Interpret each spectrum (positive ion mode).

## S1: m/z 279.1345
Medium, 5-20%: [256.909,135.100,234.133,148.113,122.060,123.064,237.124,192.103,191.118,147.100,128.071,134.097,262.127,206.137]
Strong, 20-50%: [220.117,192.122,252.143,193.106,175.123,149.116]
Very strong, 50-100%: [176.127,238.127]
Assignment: Small ions: 148.113 C10H14N+, 134.097 C9H12N+, 128.071 C6H10NO2+, 122.060 C7H8NO+. Energy setting: 15.

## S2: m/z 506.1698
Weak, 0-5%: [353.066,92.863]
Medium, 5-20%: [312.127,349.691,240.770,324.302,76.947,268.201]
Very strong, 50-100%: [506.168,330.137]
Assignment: Ion formula probably C21H32NO11S+. Energy setting: 10.
Candidates for C21H31NO11S [M+H]+, with the chance of each: CCCCN(CCC(C)O)S(=O)(=O)c1ccc(C(=O)OC2OC(C(=O)O)C(O)C(O)C2O)cc1 (in silico) 11% | other 89%
Peak formulas, by exact mass: 506.168: C21H32NO11S+ (precursor) | 330.137: C15H24NO5S+ | 312.127: C15H22NO4S+

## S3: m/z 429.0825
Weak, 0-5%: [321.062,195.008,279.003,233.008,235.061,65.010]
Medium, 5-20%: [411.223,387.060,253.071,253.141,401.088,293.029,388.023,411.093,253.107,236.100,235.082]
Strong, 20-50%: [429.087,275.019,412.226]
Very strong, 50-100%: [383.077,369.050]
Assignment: Losses from the precursor: CO to 401.088, CH2O2 to 383.077. Energy setting: 10.

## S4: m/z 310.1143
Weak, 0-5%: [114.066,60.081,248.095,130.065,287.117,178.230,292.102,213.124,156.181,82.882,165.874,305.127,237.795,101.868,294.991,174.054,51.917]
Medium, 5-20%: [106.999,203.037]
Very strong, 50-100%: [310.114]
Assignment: Candidate ion formulas, none certain: C12H24NO4S2+, score 0.73. If right, neutral C12H23NO4S2, [M+H]+. Assuming C12H24NO4S2+: fragment formulas: 248.095 C10H18NO4S+, 203.037 C8H11O4S+, 130.065 C9H8N+, 106.999 C3H7S2+, 60.081 C3H10N+. Energy setting: 15.

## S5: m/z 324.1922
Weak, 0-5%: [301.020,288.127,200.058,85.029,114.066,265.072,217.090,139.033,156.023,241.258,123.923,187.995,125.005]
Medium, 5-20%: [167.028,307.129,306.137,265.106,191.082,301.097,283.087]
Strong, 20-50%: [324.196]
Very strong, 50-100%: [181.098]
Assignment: Ion formula probably C16H26N3O4+. This spectrum alone may not be enough to confirm it. Energy setting: 15.
Peak formulas, by exact mass: 191.082: C10H11N2O2+ | 181.098: C9H13N2O2+

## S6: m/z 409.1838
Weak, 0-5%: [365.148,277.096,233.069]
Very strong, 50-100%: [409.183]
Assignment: Ion formula probably C16H34KO9+. Another ion of the same compound would help confirm this. Energy setting: 25.

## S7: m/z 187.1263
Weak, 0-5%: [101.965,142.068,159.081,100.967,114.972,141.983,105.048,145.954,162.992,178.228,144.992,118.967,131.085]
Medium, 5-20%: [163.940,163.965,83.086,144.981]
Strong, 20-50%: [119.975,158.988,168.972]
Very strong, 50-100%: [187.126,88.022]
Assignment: Ion formula probably C9H19N2S+. This spectrum alone may not be enough to confirm it. Energy setting: 15.

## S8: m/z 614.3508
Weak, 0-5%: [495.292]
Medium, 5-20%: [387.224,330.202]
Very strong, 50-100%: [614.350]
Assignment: C27H48N7O9+; most likely C27H47N7O9 as [M+H]+. No structure assigned. A better scan would help confirm this. Energy setting: 10.
Peak formulas, by exact mass: 614.350: C27H48N7O9+ (precursor) | 387.224: C17H31N4O6+ | 330.202: C13H26N6O4+•

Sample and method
Organism listed for the study: Homo sapiens
Project: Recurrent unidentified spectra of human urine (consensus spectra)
